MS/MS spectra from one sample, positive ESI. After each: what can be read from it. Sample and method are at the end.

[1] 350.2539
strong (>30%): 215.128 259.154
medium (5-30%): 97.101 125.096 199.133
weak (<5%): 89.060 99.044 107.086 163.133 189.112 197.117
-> Composition C17H36NO6+; not identified further. Some main peaks are unassigned, so the spectrum may be mixed. tR 571 s.

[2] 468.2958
strong (>30%): 85.065 [C5H9O+] 93.070 [C7H9+] 95.049 [C6H7O+] 95.086 [C7H11+] 99.044 [C5H7O2+] 107.086 [C8H11+] 109.065 [C7H9O+] 123.080 135.080 149.096 153.091 165.091 167.107 183.102 [C10H15O3+] 205.122 [C13H17O2+] 223.133 [C13H19O3+] 415.249 [C25H35O5+ (2 H2O + NH3 lost)] 433.262
-> Ion C25H42NO7+, likely [M+NH4]+ of C25H38O7; structure open. tR 561 s.

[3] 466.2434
strong (>30%): 95.049 [C6H7O+] 221.117 [C13H17O3+] 239.128 [C13H19O4+]
medium (5-30%): 85.065 [C5H9O+] 93.070 [C7H9+] 99.044 [C5H7O2+] 109.065 [C7H9O+] 121.065 149.096 151.075 [C9H11O2+] 165.091 167.107 175.112 [C12H15O+] 179.107 [C11H15O2+] 183.102 [C10H15O3+] 193.123 [C12H17O2+] 195.102 [C11H15O3+] 203.107 [C13H15O2+]
-> Ion C24H36NO8+, likely [M+NH4]+ of C24H32O8; structure open. tR 580 s.

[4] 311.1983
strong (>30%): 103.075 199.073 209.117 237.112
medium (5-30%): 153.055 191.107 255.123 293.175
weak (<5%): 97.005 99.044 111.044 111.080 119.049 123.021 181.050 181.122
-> By mass alone: 153.055 C8H9O3+, 103.075 C5H11O2+. No formula scored well. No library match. tR 561 s.

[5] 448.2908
strong (>30%): 139.075 [C8H11O2+] 157.086 [C8H13O3+] 173.117 [C9H17O3+] 199.133 [C11H19O3+] 311.186 355.212 [C19H31O6+ (C3H11NO2 lost)]
medium (5-30%): 93.070 [C7H9+] 95.086 [C7H11+] 97.065 [C6H9O+] 99.044 [C5H7O2+] 109.065 [C7H9O+] 109.101 [C8H13+] 111.080 [C7H11O+] 121.065 155.107 [C9H15O2+] 165.091 183.102 [C10H15O3+] 185.081 [C9H13O4+]
-> Ion C22H42NO8+, likely [M+NH4]+ of C22H38O8; structure open. tR 571 s.

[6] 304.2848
strong (>30%): 256.264 [C16H34NO+ (CH4O2 lost)] 304.285 [C17H38NO3+ (precursor)]
medium (5-30%): 88.076 [C4H10NO+] 122.081 [C4H12NO3+ (C13H26 lost)] 203.180 287.168
weak (<5%): 81.070 [C6H9+] 95.086 [C7H11+] 107.086 [C8H11+ (C9H27NO3 lost)] 116.071 [C5H10NO2+ (C12H28O lost)] 118.086 [C5H12NO2+ (C12H26O lost)] 121.101 133.101 147.117 [C11H15+ (C6H23NO3 lost)] 161.133 [C12H17+ (C5H21NO3 lost)] 163.148 [C12H19+ (C5H19NO3 lost)] 269.157 286.277
-> Best ion formula, uncertain: C17H38NO3+. tR 557 s.
Ranked candidates for C17H37NO3 [M+H]+: N,N-bis(2-hydroxyethyl)tridecan-1-amine oxide, CCCCCCCCCCCCC[N+]([O-])(CCO)CCO 15%; other 85%

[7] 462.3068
strong (>30%): 153.091 171.102 [C9H15O3+]
medium (5-30%): 111.080 [C7H11O+]
weak (<5%): 95.049 95.086 99.044 109.065 123.080 165.091 183.102 199.133 250.993
-> Best ion formula, uncertain: C23H44NO8+. tR 586 s.

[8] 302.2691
strong (>30%): 116.071 [C5H10NO2+ (C12H26O lost)] 302.269 [C17H36NO3+ (precursor)]
medium (5-30%): 102.055 [C4H8NO2+]
weak (<5%): 86.060 224.237 [C15H30N+ (C2H6O3 lost)] 253.180 267.195 284.258 [C17H34NO2+ (H2O lost)]
-> Likely CCCCCCCCCCCCCNC(C(=O)O)C(C)O or a close isomer (C17H35NO3, [M+H]+). tR 559 s.
Ranked candidates for C17H35NO3 [M+H]+: CCCCCCCCCCCCCNC(C(=O)O)C(C)O 73%; other 27%

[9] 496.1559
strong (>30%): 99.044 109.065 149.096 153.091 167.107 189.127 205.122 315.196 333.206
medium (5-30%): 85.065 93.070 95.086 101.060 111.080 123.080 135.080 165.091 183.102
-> By mass alone: 111.080 C7H11O+, 109.065 C7H9O+, 101.060 C5H9O2+, 99.044 C5H7O2+, 95.086 C7H11+, 93.070 C7H9+, 85.065 C5H9O+. No formula scored well. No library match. tR 585 s.

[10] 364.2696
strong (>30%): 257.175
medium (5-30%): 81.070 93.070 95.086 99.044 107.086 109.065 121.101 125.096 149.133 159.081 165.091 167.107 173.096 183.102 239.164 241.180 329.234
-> Ion C18H38NO6+, likely [M+NH4]+ of C18H34O6; structure open. Some main peaks are unassigned, so the spectrum may be mixed. tR 586 s.

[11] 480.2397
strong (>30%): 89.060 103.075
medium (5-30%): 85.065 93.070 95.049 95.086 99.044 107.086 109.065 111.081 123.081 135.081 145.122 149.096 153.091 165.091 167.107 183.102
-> By mass alone: 145.122 C8H17O2+, 111.081 C7H11O+, 109.065 C7H9O+, 107.086 C8H11+, 103.075 C5H11O2+, 99.044 C5H7O2+, 95.086 C7H11+, 95.049 C6H7O+, 93.070 C7H9+, 89.060 C4H9O2+, 85.065 C5H9O+. Possible markers: 89.060 (polyethylene glycol unit). No formula scored well. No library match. tR 587 s.

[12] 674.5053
strong (>30%): 117.091 [C6H13O2+] 175.133 [C9H19O3+]
medium (5-30%): 99.044 [C5H7O2+] 99.081 [C6H11O+] 109.065 [C7H9O+] 115.075 [C6H11O2+] 183.102 [C10H15O3+] 233.175 [C12H25O4+]
weak (<5%): 85.065 [C5H9O+] 95.049 [C6H7O+] 97.065 [C6H9O+] 101.096 111.080 123.080 149.096 165.091 167.107 291.217 [C15H31O5+]
-> [M+NH4]+ of C33H68O12; best candidate, uncertain: PPG (11), CC(O)COC(C)COC(C)COC(C)COC(C)COC(C)COC(C)COC(C)COC(C)COC(C)COC(C)CO. Class: Organooxygen compounds. tR 578 s.
Ranked candidates for C33H68O12 [M+NH4]+: PPG (11), CC(O)COC(C)COC(C)COC(C)COC(C)COC(C)COC(C)COC(C)COC(C)COC(C)COC(C)CO 68%; other 32%

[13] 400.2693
strong (>30%): 95.086 [C7H11+] 99.044 [C5H7O2+] 109.065 [C7H9O+] 111.081 [C7H11O+] 121.101 123.081 139.112 [C9H15O+] 153.091 157.122 [C9H17O2+] 165.091 167.107 183.102 [C10H15O3+] 205.123 [C13H17O2+ (C8H21NO4 lost)] 223.133 [C13H19O3+ (C8H19NO3 lost)] 305.175 [C18H25O4+ (C3H13NO2 lost)] 315.196 [C20H27O3+ (CH11NO3 lost)] 333.206 [C20H29O4+ (CH9NO2 lost)] 351.217 [C20H31O5+ (CH7NO lost)]
-> Ion C21H38NO6+, likely [M+NH4]+ of C21H34O6; structure open. tR 567 s.

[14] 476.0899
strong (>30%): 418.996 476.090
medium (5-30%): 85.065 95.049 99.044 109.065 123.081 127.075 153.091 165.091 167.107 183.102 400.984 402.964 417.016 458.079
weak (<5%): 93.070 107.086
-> Precursor loses H2O to 458.079, C3H9N to 417.016. By mass alone: 109.065 C7H9O+, 99.044 C5H7O2+, 95.049 C6H7O+, 85.065 C5H9O+. No formula scored well. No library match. tR 563 s.

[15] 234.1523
strong (>30%): 156.139 [C9H18NO+ (C2H6OS lost)]
medium (5-30%): 100.076 [C5H10NO+ (C6H14OS lost)]
weak (<5%): 234.154 [C11H24NO2S+ (precursor)]
-> Best ion formula, uncertain: C11H24NO2S+. tR 570 s.

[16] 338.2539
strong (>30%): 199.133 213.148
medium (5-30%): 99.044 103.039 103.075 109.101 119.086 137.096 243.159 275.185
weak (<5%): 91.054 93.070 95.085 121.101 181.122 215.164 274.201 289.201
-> Ion C16H36NO6+, likely [M+NH4]+ of C16H32O6; structure open. Some main peaks are unassigned, so the spectrum may be mixed. tR 562 s.

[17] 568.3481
strong (>30%): 99.044 [C5H7O2+] 107.086 [C8H11+] 109.065 [C7H9O+] 111.080 [C7H11O+] 123.080 125.096 127.075 149.096 153.091 165.091 167.107 183.102 [C10H15O3+] 209.117 [C12H17O3+] 267.159 [C15H23O4+] 333.206 [C20H29O4+] 351.217 [C20H31O5+]
medium (5-30%): 93.070 [C7H9+] 95.049 [C6H7O+]
-> Ion C30H50NO9+, likely [M+NH4]+ of C30H46O9; structure open. tR 567 s.

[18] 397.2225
strong (>30%): 165.091 183.102 [C10H15O3+]
medium (5-30%): 81.070 [C6H9+] 93.070 [C7H9+] 95.049 [C6H7O+] 95.086 [C7H11+] 99.044 [C5H7O2+] 107.086 [C8H11+] 109.065 [C7H9O+] 111.081 [C7H11O+] 121.101 123.081 125.096 133.101 141.055 [C7H9O3+] 147.117 [C11H15+] 163.076 [C10H11O2+] 164.079
-> Ion C21H33O7+, likely [M+H]+ of C21H32O7; structure open. tR 572 s.

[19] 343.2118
strong (>30%): 111.080 [C7H11O+] 139.075 [C8H11O2+] 157.086 [C8H13O3+ (C10H18O3 lost)] 311.185 [C17H27O5+ (CH4O lost)]
medium (5-30%): 83.086 [C6H11+] 93.070 [C7H9+] 97.065 [C6H9O+] 101.060 [C5H9O2+] 109.101 [C8H13+] 115.075 [C6H11O2+] 129.055 [C6H9O3+] 155.107 [C9H15O2+ (C9H16O4 lost)] 163.075 [C10H11O2+ (C8H20O4 lost)] 173.117 [C9H17O3+ (C9H14O3 lost)]
weak (<5%): 95.049 [C6H7O+] 109.065 [C7H9O+] 121.065 127.075
-> Ion C18H31O6+, likely [M+H]+ of C18H30O6; structure open. tR 582 s.

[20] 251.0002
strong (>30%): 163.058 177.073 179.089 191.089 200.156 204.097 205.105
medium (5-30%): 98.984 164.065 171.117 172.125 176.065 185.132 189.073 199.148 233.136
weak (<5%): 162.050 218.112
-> Ion C6H14Cl2O4P+, likely [M+H]+ of C6H13Cl2O4P; structure open. Some main peaks are unassigned, so the spectrum may be mixed. tR 566 s.

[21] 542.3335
strong (>30%): 85.065 [C5H9O+] 93.070 [C7H9+] 95.049 [C6H7O+] 95.086 [C7H11+] 99.044 [C5H7O2+] 107.086 [C8H11+] 109.065 [C7H9O+] 111.080 [C7H11O+] 121.101 123.080 125.096 127.075 149.096 153.091 165.091 167.107 183.102 [C10H15O3+] 267.159 [C15H23O4+]
-> Best ion formula, uncertain: C28H48NO9+. Another ion of the same compound would help confirm this. tR 578 s.

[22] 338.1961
strong (>30%): 165.091 183.102 [C10H15O3+ (C8H13NO2 lost)]
medium (5-30%): 93.070 [C7H9+] 95.085 [C7H11+] 123.080 137.096 147.080 [C10H11O+ (C8H17NO4 lost)] 199.133 [C11H19O3+ (C7H9NO2 lost)] 213.148 [C12H21O3+ (C6H7NO2 lost)]
weak (<5%): 81.070 95.049 [C6H7O+] 97.065 99.044 [C5H7O2+] 105.070 109.101 119.086 [C9H11+]
-> Ion C18H28NO5+, likely [M+NH4]+ of C18H24O5; structure open. tR 566 s.

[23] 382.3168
strong (>30%): 115.112 [C7H15O+] 117.091 [C6H13O2+] 173.154 [C10H21O2+]
medium (5-30%): 85.065 [C5H9O+] 95.049 [C6H7O+] 95.086 [C7H11+] 99.044 [C5H7O2+] 107.086 [C8H11+] 109.065 [C7H9O+] 123.081 127.075 141.091 [C8H13O2+] 163.076 167.107 183.102 [C10H15O3+ (C9H29NO3 lost)] 347.225 365.294 382.315 [C19H44NO6+ (precursor)]
-> Ion C19H44NO6+, likely [M+NH4]+ of C19H40O6; structure open. Class: Organooxygen compounds. This scan alone may not settle the call. tR 587 s.

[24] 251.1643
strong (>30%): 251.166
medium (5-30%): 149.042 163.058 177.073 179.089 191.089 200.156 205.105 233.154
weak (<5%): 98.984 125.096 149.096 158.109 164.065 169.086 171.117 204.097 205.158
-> Precursor loses H2O to 233.154, CH2O2 to 205.158. By mass alone: 169.086 C9H13O3+. No formula scored well. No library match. tR 572 s.

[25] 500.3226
strong (>30%): 85.065 [C5H9O+] 93.070 [C7H9+] 95.086 [C7H11+] 99.044 [C5H7O2+] 107.086 [C8H11+] 109.065 [C7H9O+] 111.081 [C7H11O+] 123.081 125.096 141.091 [C8H13O2+] 151.112 [C10H15O+] 153.091 165.091 167.107 183.102 [C10H15O3+] 251.164 [C15H23O3+] 269.004 433.260 [C25H37O6+ (CH9NO2 lost)]
-> Ion C26H46NO8+, likely [M+NH4]+ of C26H42O8; structure open. tR 581 s.

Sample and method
Source given for the study: environmental samples
Instrument: Q Exactive
Study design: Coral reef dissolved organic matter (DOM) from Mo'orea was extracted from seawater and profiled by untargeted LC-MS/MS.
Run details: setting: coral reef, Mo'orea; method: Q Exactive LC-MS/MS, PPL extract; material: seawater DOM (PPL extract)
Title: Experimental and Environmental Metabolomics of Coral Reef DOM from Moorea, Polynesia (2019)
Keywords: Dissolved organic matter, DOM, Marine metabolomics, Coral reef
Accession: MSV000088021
